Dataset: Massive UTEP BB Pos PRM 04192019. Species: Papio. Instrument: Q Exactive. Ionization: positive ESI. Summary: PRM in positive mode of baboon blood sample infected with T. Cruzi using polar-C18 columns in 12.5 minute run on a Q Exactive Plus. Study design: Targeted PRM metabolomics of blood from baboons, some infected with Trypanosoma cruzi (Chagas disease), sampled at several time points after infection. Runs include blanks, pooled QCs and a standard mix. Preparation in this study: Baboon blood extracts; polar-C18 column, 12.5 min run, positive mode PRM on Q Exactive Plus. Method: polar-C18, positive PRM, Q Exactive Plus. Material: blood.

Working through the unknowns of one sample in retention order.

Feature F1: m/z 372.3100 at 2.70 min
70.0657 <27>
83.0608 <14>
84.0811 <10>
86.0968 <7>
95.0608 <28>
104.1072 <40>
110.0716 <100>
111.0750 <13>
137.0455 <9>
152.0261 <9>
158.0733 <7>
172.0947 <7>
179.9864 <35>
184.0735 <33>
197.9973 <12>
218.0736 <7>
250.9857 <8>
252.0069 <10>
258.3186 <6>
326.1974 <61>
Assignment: Small ions: 104.1072 C5H14NO+, 95.0608 C5H7N2+, 86.0968 C5H12N+, 84.0811 C5H10N+, 83.0608 C4H7N2+, 70.0657 C4H8N+. Possible markers: 104.1072 (choline), 70.0657 (proline immonium).

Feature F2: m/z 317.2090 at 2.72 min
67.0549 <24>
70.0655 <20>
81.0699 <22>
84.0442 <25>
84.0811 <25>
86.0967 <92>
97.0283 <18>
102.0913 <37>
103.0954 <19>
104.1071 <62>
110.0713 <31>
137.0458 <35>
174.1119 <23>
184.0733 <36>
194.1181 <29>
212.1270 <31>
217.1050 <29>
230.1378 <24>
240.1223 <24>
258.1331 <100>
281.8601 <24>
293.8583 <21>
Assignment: Small ions: 104.1071 C5H14NO+, 86.0967 C5H12N+, 84.0811 C5H10N+, 81.0699 C6H9+, 70.0655 C4H8N+, 67.0549 C5H7+. Possible markers: 104.1071 (choline), 84.0811 (lysine or pipecolate immonium), 70.0655 (proline immonium).

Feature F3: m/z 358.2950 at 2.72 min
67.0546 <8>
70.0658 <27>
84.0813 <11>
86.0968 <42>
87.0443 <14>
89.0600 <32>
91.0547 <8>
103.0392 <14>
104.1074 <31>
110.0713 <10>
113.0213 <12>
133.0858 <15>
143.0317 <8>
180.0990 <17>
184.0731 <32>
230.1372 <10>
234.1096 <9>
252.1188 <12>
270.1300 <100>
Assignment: Small ions: 104.1074 C5H14NO+, 103.0392 C4H7O3+, 91.0547 C7H7+, 89.0600 C4H9O2+, 87.0443 C4H7O2+, 86.0968 C5H12N+, 84.0813 C5H10N+, 70.0658 C4H8N+, 67.0546 C5H7+. Possible markers: 104.1074 (choline), 89.0600 (polyethylene glycol unit), 70.0658 (proline immonium).

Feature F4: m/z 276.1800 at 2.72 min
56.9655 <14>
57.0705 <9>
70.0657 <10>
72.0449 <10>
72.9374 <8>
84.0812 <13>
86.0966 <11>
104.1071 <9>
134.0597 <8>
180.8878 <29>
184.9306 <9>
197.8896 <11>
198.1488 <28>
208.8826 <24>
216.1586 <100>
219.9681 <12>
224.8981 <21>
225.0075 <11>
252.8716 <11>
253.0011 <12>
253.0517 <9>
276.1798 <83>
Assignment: Tentative composition C13H26NO5+.
Assigned peaks: 57.0705 C4H9+; 70.0657 C4H8N+; 72.0449 C3H6NO+; 84.0812 C5H10N+; 86.0966 C5H12N+; 104.1071 C5H14NO+; 134.0597 C8H8NO+; 198.1488 C11H20NO2+ (C2H6O3 lost); 216.1586 C11H22NO3+ (C2H4O2 lost); 276.1798 C13H26NO5+ (precursor)

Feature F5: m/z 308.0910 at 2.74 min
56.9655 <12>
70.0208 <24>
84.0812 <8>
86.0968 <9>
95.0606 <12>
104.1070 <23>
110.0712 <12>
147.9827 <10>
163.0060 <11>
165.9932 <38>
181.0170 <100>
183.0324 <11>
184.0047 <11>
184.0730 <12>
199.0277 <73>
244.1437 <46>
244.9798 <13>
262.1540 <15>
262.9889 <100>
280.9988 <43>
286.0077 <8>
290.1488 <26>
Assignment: Reads as metal adduct ion.

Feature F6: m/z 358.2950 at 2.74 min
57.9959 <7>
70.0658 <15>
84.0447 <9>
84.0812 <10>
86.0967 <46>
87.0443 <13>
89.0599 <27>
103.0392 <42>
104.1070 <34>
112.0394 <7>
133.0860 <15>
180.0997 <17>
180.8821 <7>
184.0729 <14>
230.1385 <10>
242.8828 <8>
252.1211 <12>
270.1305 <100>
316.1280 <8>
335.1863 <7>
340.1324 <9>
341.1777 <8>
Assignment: Tentative composition C20H40NO4+.
Assigned peaks: 70.0658 C4H8N+; 84.0447 C4H6NO+; 84.0812 C5H10N+; 86.0967 C5H12N+; 87.0443 C4H7O2+; 103.0392 C4H7O3+; 104.1070 C5H14NO+; 112.0394 C5H6NO2+; 230.1385 C11H20NO4+

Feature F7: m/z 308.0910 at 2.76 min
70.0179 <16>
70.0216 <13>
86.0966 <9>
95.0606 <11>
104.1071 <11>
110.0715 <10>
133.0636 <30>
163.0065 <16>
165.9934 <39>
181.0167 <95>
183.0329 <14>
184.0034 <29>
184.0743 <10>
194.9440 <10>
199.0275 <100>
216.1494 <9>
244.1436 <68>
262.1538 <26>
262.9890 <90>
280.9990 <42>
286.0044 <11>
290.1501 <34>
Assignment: Reads as metal adduct ion.

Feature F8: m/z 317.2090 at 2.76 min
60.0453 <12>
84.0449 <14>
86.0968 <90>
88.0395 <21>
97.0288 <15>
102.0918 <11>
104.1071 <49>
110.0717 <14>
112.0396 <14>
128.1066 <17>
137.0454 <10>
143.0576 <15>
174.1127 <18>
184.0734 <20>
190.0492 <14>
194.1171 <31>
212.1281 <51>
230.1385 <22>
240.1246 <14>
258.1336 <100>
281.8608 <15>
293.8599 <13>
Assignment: Tentative composition C15H29N2O5+. A better scan would help confirm this.
Chance of each structure for C15H28N2O5 [M+H]+: 9-[[(5S)-5-amino-5-carboxypentyl]amino]-9-oxononanoic acid, NC(CCCCNC(=O)CCCCCCCC(=O)O)C(=O)O: 0.25; 9-[[(1S)-5-amino-1-carboxypentyl]amino]-9-oxononanoic acid, NCCCCC(NC(=O)CCCCCCCC(=O)O)C(=O)O (in silico): 0.06; none of these: 0.69
Assigned peaks: 60.0453 C2H6NO+; 84.0449 C4H6NO+; 86.0968 C5H12N+; 88.0395 C3H6NO2+; 97.0288 C5H5O2+; 102.0918 C5H12NO+; 104.1071 C5H14NO+; 112.0396 C5H6NO2+; 128.1066 C7H14NO+; 137.0454 C4H9O5+; 174.1127 C8H16NO3+; 212.1281 C11H18NO3+; 230.1385 C11H20NO4+ (C4H9NO lost); 240.1246 C12H18NO4+ (C3H11NO lost); 258.1336 C12H20NO5+ (C3H9N lost)

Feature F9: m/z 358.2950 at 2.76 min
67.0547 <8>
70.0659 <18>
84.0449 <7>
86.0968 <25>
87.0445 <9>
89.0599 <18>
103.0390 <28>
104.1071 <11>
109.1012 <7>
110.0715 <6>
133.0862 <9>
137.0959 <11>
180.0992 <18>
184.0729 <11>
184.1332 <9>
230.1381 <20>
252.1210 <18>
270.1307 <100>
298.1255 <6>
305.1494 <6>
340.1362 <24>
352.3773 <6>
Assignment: Tentative composition C20H40NO4+. A better scan would help confirm this.

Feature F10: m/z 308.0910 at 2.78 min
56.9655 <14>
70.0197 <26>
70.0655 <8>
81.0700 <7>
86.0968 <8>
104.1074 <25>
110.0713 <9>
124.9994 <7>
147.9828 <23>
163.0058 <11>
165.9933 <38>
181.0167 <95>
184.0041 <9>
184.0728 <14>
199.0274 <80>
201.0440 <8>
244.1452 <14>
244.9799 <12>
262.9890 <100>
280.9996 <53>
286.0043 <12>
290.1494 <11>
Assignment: Reads as metal adduct ion.

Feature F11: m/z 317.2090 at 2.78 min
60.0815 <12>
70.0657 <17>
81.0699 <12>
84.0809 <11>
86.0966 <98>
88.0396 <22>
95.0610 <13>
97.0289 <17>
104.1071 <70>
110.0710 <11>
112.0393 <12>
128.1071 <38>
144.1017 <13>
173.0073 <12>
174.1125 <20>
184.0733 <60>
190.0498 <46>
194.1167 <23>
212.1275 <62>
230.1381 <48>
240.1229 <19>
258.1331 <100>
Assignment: Small ions: 104.1071 C5H14NO+, 95.0610 C5H7N2+, 88.0396 C3H6NO2+, 86.0966 C5H12N+, 84.0809 C5H10N+, 81.0699 C6H9+, 70.0657 C4H8N+, 60.0815 C3H10N+. Possible markers: 104.1071 (choline), 70.0657 (proline immonium).

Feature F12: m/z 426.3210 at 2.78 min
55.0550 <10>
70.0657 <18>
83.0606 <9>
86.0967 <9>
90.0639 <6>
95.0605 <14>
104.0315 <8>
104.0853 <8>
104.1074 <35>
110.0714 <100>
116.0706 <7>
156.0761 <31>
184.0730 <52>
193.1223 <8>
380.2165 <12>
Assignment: Small ions: 116.0706 C5H10NO2+, 104.1074 C5H14NO+, 95.0605 C5H7N2+, 86.0967 C5H12N+, 83.0606 C4H7N2+, 70.0657 C4H8N+, 55.0550 C4H7+. Possible markers: 104.1074 (choline), 70.0657 (proline immonium).

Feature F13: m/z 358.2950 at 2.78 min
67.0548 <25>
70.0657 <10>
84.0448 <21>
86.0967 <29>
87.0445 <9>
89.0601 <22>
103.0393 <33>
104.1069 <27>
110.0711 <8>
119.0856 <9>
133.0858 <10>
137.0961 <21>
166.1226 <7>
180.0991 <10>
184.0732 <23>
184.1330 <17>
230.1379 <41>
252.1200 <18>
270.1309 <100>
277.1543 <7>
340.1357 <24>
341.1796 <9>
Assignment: Tentative composition C20H40NO4+. A better scan would help confirm this.
Assigned peaks: 67.0548 C5H7+; 70.0657 C4H8N+; 84.0448 C4H6NO+; 86.0967 C5H12N+; 87.0445 C4H7O2+; 103.0393 C4H7O3+; 104.1069 C5H14NO+; 119.0856 C9H11+; 137.0961 C9H13O+; 166.1226 C10H16NO+; 184.1330 C10H18NO2+; 230.1379 C11H20NO4+

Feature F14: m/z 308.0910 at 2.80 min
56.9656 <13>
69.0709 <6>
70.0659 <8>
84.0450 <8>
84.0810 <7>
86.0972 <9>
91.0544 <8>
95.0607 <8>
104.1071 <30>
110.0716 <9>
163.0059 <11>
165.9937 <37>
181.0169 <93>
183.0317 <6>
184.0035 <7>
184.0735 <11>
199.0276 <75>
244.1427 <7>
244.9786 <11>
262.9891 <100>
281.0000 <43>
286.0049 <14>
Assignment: Reads as metal adduct ion.

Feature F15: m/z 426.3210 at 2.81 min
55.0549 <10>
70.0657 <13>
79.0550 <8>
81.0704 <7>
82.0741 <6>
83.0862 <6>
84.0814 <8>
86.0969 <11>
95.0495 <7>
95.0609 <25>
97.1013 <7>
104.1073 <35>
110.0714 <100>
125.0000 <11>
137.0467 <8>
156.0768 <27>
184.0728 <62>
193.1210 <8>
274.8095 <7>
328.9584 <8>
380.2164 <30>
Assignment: Small ions: 104.1073 C5H14NO+, 97.1013 C7H13+, 95.0609 C5H7N2+, 86.0969 C5H12N+, 84.0814 C5H10N+, 83.0862 C6H11+, 81.0704 C6H9+, 79.0550 C6H7+, 70.0657 C4H8N+, 55.0549 C4H7+. Possible markers: 104.1073 (choline).

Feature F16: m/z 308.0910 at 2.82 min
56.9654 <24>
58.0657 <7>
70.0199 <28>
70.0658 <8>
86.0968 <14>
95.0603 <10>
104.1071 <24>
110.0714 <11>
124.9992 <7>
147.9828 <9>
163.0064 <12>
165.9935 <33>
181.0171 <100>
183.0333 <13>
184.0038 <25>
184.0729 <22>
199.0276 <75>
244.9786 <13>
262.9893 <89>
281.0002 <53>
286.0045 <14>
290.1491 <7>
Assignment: Reads as metal adduct ion.

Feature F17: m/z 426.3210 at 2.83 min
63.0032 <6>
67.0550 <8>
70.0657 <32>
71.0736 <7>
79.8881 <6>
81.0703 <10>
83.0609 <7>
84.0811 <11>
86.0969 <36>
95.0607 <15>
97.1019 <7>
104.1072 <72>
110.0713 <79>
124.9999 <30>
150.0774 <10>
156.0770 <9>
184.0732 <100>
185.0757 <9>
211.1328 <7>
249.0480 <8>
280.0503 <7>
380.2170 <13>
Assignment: Small ions: 104.1072 C5H14NO+, 97.1019 C7H13+, 95.0607 C5H7N2+, 86.0969 C5H12N+, 84.0811 C5H10N+, 83.0609 C4H7N2+, 81.0703 C6H9+, 70.0657 C4H8N+, 67.0550 C5H7+. Possible markers: 104.1072 (choline), 70.0657 (proline immonium).

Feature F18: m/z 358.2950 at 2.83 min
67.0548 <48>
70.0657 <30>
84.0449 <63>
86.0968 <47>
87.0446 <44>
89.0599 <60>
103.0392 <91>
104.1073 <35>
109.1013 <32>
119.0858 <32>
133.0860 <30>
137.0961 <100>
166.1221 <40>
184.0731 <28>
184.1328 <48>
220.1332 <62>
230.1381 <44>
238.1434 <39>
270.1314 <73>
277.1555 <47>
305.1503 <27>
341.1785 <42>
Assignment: Tentative composition C20H40NO4+.
Assigned peaks: 67.0548 C5H7+; 70.0657 C4H8N+; 84.0449 C4H6NO+; 86.0968 C5H12N+; 87.0446 C4H7O2+; 103.0392 C4H7O3+; 104.1073 C5H14NO+; 109.1013 C8H13+; 119.0858 C9H11+; 137.0961 C9H13O+; 166.1221 C10H16NO+; 184.1328 C10H18NO2+; 230.1381 C11H20NO4+

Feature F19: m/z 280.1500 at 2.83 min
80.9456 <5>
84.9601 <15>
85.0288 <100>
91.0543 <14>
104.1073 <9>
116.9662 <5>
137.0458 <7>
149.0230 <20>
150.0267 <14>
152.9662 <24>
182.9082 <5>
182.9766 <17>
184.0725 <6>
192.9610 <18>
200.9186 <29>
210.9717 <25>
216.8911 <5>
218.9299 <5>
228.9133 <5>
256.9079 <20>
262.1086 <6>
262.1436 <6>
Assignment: Reads as inorganic or metal-containing ion. A better scan would help confirm this.

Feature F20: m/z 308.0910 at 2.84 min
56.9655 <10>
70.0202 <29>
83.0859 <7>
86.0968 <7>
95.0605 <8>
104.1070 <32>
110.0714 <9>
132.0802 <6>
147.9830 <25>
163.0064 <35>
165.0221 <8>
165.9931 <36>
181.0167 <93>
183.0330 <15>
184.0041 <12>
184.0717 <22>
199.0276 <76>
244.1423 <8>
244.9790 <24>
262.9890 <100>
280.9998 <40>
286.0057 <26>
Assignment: Reads as metal adduct ion.

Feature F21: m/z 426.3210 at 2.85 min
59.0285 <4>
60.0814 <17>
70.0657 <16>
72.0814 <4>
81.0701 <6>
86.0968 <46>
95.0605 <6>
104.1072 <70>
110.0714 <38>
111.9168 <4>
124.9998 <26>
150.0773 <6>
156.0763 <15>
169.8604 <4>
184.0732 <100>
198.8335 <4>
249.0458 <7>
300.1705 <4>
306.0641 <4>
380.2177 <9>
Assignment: Small ions: 104.1072 C5H14NO+, 95.0605 C5H7N2+, 86.0968 C5H12N+, 81.0701 C6H9+, 70.0657 C4H8N+, 60.0814 C3H10N+. Possible markers: 104.1072 (choline), 70.0657 (proline immonium).

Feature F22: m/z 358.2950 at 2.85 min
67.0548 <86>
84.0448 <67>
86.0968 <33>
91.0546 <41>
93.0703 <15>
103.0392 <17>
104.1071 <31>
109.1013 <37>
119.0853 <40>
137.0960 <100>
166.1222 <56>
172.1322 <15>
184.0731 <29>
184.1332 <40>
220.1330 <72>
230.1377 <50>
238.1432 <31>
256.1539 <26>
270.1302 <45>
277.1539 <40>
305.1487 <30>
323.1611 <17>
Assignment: Tentative composition C20H40NO4+.
Assigned peaks: 67.0548 C5H7+; 84.0448 C4H6NO+; 86.0968 C5H12N+; 91.0546 C7H7+; 93.0703 C7H9+; 103.0392 C4H7O3+; 104.1071 C5H14NO+; 109.1013 C8H13+; 119.0853 C9H11+; 137.0960 C9H13O+; 166.1222 C10H16NO+; 172.1322 C9H18NO2+; 184.1332 C10H18NO2+; 230.1377 C11H20NO4+
